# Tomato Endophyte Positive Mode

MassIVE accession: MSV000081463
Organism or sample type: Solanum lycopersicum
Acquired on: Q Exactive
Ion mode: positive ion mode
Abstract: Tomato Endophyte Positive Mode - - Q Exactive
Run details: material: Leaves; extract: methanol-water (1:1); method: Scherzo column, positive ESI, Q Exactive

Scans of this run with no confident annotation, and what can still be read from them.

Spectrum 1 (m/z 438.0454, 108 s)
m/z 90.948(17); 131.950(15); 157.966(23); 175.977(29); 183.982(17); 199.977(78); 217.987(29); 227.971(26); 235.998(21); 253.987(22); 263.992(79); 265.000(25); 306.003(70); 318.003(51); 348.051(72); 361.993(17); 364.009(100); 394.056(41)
Reads as iron adduct ion (FeC14H22O12+). Confidence 0.84.

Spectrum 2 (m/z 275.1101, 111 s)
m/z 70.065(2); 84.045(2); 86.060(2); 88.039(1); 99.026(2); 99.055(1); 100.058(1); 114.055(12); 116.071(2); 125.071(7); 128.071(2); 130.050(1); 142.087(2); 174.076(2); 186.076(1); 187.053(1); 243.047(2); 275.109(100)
Low-mass fragments fit 125.071 C6H9N2O+, 116.071 C5H10NO2+, 114.055 C5H8NO2+, 86.060 C4H8NO+, 84.045 C4H6NO+. Often a marker: 84.045 (glutamate or glutamine fragment); isomers are possible. Formula candidates: C8H15N6O5+ 0.15. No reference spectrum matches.

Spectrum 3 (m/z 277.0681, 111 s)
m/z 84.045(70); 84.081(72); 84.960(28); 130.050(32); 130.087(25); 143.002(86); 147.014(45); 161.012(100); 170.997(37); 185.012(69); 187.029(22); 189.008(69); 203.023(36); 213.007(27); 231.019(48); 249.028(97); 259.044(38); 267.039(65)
Reads as calcium adduct ion (CaC6H18N2O6Na+). Confidence 0.56.

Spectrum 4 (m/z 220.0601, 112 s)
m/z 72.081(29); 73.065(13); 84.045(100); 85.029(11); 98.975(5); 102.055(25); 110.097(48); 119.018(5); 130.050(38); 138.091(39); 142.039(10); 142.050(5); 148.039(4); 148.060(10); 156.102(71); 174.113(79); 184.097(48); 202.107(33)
Low-mass fragments fit 130.050 C5H8NO3+, 102.055 C4H8NO2+, 85.029 C4H5O2+, 84.045 C4H6NO+, 73.065 C4H9O+. Often a marker: 84.045 (glutamate or glutamine fragment); isomers are possible. Formula: undetermined. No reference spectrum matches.

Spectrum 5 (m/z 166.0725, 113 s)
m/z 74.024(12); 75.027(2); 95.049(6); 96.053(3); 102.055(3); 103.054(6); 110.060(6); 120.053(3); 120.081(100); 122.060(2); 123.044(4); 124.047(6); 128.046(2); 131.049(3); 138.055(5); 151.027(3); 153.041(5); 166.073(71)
Tentative composition C6H8N5O+.

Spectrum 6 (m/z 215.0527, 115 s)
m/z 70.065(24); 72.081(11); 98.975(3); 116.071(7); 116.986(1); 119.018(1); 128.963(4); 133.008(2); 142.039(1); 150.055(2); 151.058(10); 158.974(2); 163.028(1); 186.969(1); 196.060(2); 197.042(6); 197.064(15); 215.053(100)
Losses from the precursor: H2O to 197.042. Formula: undetermined. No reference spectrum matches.

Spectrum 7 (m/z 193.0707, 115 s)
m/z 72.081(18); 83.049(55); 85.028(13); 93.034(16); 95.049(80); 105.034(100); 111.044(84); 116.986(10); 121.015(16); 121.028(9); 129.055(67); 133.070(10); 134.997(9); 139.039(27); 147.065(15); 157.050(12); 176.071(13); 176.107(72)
Losses from the precursor: 2 H2O to 157.050, CH2O2 to 147.065, 3 H2O to 139.039, CH2O2 + H2O to 129.055. Fragments: 139.039 C7H7O3+, 129.055 C6H9O3+, 111.044 C6H7O2+, 95.049 C6H7O+, 93.034 C6H5O+, 83.049 C5H7O+. Composition C7H13O6+; not identified further. Likely class: Organooxygen compounds. Confidence 1.00.

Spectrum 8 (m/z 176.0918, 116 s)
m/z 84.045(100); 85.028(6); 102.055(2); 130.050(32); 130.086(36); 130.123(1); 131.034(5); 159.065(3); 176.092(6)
Losses from the precursor: CH2O2 to 130.086, C2H6O to 130.050. [M+H]+ of C7H13NO4, probably Poly(gamma-ethyl L-glutamate), CCOC(=O)CCC(N)C(=O)O. Likely class: Carboxylic acids and derivatives. Confidence 0.77.
Structure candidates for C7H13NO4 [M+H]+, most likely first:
  Poly(gamma-ethyl L-glutamate), CCOC(=O)CCC(N)C(=O)O, p=0.77
  other, p=0.23
